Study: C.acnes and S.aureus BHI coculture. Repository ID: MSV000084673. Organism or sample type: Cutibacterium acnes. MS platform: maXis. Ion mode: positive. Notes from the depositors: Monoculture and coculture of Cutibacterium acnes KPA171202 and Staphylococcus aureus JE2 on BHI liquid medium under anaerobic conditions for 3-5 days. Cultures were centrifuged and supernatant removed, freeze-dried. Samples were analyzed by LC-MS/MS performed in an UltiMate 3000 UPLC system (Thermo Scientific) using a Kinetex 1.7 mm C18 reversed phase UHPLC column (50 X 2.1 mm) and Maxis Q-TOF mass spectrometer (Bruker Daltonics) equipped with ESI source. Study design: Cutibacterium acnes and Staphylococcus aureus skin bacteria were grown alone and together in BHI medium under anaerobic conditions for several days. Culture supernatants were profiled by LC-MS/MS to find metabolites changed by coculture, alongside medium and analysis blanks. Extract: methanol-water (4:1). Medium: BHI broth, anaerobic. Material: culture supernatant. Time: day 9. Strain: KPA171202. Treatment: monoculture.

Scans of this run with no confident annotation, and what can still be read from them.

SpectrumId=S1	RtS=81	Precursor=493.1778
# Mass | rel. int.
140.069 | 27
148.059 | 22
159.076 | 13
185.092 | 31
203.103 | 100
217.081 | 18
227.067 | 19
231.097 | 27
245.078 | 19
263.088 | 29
Ion C18H29N4O12+, likely [M+H]+ of C18H28N4O12; structure open.
Peaks:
- 263.088 C12H13N3O4+•
- 245.078 C12H11N3O3+•
- 227.067 C12H9N3O2+•
- 217.081 C8H13N2O5+
- 185.092 C8H13N2O3+
- 159.076 C6H11N2O3+
- 148.059 C5H10NO4+
- 140.069 C7H10NO2+
Candidates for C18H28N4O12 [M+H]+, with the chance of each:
- CC(O)C(N)C(=O)NC(CCC(=O)O)C(=O)NC(CC(=O)O)C(=O)NC(CCC(=O)O)C(=O)O (in silico) 12%
- other 88%

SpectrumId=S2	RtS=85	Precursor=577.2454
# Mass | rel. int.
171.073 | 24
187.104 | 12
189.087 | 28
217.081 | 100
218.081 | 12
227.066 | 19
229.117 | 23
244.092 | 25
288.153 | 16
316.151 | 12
Ion C22H37N6O12+, likely [M+H]+ of C22H36N6O12; structure open.
Peaks:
- 288.153 C12H22N3O5+
- 244.092 C9H14N3O5+
- 229.117 C10H17N2O4+
- 217.081 C8H13N2O5+
- 171.073 C5H9N5O2+•

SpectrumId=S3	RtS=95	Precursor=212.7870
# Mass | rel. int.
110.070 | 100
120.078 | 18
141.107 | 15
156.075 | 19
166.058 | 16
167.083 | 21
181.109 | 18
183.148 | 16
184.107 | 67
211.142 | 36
Not annotated.
